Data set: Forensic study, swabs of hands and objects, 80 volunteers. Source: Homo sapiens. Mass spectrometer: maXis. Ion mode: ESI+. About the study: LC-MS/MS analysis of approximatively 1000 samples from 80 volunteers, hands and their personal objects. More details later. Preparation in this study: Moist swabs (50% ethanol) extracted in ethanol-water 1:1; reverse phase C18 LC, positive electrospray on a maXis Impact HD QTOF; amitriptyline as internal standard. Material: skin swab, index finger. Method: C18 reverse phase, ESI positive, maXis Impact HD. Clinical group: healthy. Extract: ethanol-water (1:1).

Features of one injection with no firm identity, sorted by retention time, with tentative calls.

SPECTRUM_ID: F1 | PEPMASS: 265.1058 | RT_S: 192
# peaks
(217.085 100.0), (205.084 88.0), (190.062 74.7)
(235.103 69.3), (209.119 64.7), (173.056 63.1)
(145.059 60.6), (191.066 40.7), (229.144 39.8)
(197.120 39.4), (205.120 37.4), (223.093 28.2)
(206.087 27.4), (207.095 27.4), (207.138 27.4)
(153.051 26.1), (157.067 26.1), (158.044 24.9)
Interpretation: Best ion formula, uncertain: C14H17O5+.

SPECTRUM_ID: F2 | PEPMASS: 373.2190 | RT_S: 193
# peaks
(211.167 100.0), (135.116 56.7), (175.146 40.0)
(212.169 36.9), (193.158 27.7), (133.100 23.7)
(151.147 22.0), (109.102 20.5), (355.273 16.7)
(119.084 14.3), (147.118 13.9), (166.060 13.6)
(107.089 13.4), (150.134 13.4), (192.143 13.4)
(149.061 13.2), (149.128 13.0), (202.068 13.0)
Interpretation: Best ion formula, uncertain: C19H33O7+. A better scan would help confirm this. Some main peaks are unassigned, so the spectrum may be mixed.

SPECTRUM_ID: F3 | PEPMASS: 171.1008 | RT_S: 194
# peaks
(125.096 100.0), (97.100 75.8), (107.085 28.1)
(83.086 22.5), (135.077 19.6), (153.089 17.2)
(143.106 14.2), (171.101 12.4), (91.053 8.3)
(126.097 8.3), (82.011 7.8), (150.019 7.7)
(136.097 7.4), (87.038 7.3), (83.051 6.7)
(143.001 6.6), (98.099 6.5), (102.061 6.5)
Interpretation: Likely formula C9H14O3 ([M+H]+, ion C9H15O3+). A better scan would help confirm this. Estimated probability 0.74.
Peak formulas, by exact mass: 83.086 = C6H11+ | 91.053 = C7H7+ | 107.085 = C8H11+ | 125.096 = C8H13O+ | 143.106 = C8H15O2+ | 171.101 = precursor
Candidates, with the chance of each: 4% Azelaic acid, O=C(O)CCCCCCCC(=O)O as [M+H-H2O]+ | 3% 3,3,4-trimethyloxepane-2,7-dione, CC1CCC(=O)OC(=O)C1(C)C as [M+H]+ | 3% CC(=O)C1CC(C(=O)O)C1(C)C as [M+H]+ | 90% something else

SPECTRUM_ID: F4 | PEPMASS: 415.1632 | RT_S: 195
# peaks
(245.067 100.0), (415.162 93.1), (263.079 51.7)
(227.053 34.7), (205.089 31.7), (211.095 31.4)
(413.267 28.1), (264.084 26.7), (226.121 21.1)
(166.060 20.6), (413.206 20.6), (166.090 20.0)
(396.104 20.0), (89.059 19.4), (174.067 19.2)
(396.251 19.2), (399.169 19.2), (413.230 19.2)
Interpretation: Fragments with one fitting formula: 89.059 C4H9O2+. Commonly read as 89.059 (polyethylene glycol unit), though other structures fit.

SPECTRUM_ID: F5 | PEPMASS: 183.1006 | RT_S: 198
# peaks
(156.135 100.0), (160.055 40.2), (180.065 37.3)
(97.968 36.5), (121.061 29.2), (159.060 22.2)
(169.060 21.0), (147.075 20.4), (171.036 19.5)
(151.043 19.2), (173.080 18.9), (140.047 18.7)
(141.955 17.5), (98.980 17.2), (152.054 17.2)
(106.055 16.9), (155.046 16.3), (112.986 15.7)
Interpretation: Best ion formula, uncertain: C10H15O3+. Some main peaks are unassigned, so the spectrum may be mixed.

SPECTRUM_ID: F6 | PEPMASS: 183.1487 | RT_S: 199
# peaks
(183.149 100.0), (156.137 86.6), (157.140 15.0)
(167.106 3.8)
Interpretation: Likely formula C10H18N2O ([M+H]+, ion C10H19N2O+). A better scan would help confirm this. Estimated probability 0.92.
Peak formulas, by exact mass: 156.137 = C9H18NO+ | 183.149 = precursor

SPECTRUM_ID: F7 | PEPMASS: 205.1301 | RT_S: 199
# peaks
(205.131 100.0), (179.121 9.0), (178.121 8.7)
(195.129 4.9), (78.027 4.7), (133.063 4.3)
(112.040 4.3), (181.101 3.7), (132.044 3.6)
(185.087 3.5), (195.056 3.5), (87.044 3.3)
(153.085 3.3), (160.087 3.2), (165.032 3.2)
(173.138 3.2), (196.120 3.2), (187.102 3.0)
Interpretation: Composition C10H18N2NaO+; not identified further. This ion alone may not settle the call.

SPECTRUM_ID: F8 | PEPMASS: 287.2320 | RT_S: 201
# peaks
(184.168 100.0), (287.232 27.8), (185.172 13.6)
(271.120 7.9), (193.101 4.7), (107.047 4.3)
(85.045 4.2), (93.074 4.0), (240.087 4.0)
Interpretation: [M+H]+ of C15H30N2O3, probably carboxymethyl-dimethyl-[3-(octanoylamino)propyl]azanium, CCCCCCCC(=O)NCCC[N+](C)(C)CC(=O)[O-]. A better scan would help confirm this. Estimated probability 0.72.
Peak formulas, by exact mass: 184.168 = C11H22NO+ (*CCCNC(=O)CCCCCCC) | 287.232 = precursor
Candidates for C15H30N2O3 [M+H]+, with the chance of each: 72% carboxymethyl-dimethyl-[3-(octanoylamino)propyl]azanium, CCCCCCCC(=O)NCCC[N+](C)(C)CC(=O)[O-] | 28% something else

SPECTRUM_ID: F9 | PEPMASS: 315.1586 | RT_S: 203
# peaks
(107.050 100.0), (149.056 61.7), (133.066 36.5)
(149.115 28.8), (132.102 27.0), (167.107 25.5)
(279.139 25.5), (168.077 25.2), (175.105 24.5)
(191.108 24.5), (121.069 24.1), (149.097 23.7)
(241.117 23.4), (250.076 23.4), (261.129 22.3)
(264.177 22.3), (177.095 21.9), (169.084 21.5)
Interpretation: Likely formula C19H22O4 ([M+H]+, ion C19H23O4+). Some main peaks are unassigned, so the spectrum may be mixed.

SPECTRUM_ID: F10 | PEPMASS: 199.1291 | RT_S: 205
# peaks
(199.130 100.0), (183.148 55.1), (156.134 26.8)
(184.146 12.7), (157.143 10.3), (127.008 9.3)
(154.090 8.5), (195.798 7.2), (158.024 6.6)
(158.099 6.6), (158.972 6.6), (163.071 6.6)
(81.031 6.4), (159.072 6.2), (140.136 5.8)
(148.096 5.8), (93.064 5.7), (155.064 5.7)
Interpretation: Unknown.

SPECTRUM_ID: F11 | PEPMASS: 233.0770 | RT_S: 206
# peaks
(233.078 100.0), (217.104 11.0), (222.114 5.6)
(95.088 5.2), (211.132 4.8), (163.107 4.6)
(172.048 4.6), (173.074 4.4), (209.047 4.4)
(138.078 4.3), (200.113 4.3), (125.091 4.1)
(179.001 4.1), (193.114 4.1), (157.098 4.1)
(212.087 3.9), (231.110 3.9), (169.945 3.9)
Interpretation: Best ion formula, uncertain: C11H14NaO4+. This ion alone may not settle the call.

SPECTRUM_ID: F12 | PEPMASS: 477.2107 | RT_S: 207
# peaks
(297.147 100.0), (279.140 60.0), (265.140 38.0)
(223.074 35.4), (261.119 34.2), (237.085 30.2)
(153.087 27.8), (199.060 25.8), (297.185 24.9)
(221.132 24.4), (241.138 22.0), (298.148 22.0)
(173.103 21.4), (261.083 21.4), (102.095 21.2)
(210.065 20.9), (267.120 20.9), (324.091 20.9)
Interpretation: Best ion formula, uncertain: C25H33O9+. A better scan would help confirm this. Some main peaks are unassigned, so the spectrum may be mixed.

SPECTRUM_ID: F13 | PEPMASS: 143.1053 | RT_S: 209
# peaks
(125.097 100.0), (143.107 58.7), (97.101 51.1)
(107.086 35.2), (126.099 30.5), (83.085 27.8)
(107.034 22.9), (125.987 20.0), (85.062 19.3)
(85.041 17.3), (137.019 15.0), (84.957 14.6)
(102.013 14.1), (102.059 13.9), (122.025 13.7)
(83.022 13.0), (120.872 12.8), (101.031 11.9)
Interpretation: Best ion formula, uncertain: C8H15O2+.

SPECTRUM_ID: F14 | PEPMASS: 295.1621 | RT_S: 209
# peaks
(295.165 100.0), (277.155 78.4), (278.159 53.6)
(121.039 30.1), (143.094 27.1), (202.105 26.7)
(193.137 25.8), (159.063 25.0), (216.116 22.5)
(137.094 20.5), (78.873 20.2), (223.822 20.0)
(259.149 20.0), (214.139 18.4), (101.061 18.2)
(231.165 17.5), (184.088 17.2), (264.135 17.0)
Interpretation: Best ion formula, uncertain: C15H23N2O4+. A better scan would help confirm this.

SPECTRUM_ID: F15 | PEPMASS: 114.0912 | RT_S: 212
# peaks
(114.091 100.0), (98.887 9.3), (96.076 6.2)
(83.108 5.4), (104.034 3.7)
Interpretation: Composition C6H12NO+; not identified further.

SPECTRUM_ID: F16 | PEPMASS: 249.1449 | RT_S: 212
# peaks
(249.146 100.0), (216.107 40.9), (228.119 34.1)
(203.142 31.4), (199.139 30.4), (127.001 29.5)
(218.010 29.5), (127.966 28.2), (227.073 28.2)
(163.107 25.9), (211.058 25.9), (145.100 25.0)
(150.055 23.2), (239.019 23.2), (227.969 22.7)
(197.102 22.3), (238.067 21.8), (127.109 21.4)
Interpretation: Best ion formula, uncertain: C13H22NaO3+. A better scan would help confirm this. Some main peaks are unassigned, so the spectrum may be mixed.

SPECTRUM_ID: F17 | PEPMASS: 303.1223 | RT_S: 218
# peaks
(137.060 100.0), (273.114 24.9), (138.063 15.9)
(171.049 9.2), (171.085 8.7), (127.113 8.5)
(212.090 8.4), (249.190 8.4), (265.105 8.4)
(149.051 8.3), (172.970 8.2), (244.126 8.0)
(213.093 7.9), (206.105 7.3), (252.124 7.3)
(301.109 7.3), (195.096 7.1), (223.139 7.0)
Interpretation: Best ion formula, uncertain: C17H19O5+. Estimated probability 0.81.
Peak formulas, by exact mass: 137.060 = C8H9O2+ | 265.105 = C14H17O5+

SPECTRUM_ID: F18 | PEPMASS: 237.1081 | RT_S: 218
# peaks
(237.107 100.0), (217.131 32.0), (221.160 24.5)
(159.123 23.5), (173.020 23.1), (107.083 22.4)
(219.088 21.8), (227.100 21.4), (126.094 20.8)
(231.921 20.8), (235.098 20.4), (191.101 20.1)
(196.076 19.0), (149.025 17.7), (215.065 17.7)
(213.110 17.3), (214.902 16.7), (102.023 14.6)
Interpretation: Best ion formula, uncertain: C11H18NaO4+. This ion alone may not settle the call. Some main peaks are unassigned, so the spectrum may be mixed.

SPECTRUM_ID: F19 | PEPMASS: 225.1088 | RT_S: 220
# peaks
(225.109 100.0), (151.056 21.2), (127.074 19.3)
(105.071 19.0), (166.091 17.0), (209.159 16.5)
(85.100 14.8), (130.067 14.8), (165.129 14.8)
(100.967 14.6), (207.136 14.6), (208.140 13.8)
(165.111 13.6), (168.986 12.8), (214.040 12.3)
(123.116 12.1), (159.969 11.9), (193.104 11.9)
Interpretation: Composition C10H18NaO4+; not identified further. This ion alone may not settle the call. Some main peaks are unassigned, so the spectrum may be mixed.

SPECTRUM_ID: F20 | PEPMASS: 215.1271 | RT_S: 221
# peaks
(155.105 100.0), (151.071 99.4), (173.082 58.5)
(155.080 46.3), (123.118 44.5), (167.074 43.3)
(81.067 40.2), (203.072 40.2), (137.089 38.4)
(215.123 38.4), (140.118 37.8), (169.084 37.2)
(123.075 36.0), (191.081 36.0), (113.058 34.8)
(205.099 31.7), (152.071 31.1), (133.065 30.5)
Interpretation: Best ion formula, uncertain: C11H19O4+. A better scan would help confirm this. Some main peaks are unassigned, so the spectrum may be mixed.

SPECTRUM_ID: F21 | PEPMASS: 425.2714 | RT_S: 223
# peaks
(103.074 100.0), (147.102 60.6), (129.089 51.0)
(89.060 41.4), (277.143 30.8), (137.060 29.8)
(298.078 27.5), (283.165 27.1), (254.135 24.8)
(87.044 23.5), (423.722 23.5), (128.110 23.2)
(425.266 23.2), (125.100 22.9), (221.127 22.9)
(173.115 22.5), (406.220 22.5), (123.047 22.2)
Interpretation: Composition C20H41O9+; not identified further. A better scan would help confirm this. Some main peaks are unassigned, so the spectrum may be mixed.

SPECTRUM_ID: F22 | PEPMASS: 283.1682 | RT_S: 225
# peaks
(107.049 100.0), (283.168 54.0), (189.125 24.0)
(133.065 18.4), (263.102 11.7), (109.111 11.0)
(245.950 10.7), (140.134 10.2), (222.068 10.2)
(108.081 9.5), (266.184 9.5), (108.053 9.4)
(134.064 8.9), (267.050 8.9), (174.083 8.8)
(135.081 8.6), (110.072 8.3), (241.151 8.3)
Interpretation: Likely formula C19H22O2 ([M+H]+, ion C19H23O2+). Estimated probability 0.73.
Peak formulas, by exact mass: 107.049 = C7H7O+ | 133.065 = C9H9O+ | 135.081 = C9H11O+ | 283.168 = precursor

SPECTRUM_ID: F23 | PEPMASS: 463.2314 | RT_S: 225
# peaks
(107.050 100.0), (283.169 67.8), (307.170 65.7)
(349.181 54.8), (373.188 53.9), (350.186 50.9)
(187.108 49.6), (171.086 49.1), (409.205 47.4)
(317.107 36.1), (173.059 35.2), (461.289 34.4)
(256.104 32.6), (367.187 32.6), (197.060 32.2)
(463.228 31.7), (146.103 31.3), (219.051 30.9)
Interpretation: Best ion formula, uncertain: C25H35O8+. A better scan would help confirm this. Some main peaks are unassigned, so the spectrum may be mixed.

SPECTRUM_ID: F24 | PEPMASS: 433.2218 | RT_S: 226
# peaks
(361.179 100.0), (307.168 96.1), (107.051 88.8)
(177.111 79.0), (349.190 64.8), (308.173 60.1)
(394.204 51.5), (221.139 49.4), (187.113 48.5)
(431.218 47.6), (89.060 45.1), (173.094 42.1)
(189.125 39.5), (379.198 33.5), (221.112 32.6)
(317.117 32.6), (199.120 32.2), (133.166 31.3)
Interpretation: Composition C24H33O7+; not identified further. A better scan would help confirm this. Some main peaks are unassigned, so the spectrum may be mixed.

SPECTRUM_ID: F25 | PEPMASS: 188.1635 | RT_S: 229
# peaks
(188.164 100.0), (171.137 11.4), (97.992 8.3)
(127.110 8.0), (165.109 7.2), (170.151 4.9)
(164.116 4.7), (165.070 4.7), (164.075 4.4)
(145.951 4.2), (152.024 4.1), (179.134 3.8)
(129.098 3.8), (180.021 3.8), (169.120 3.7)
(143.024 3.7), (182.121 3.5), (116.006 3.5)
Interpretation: Best ion formula, uncertain: C10H22NO2+.
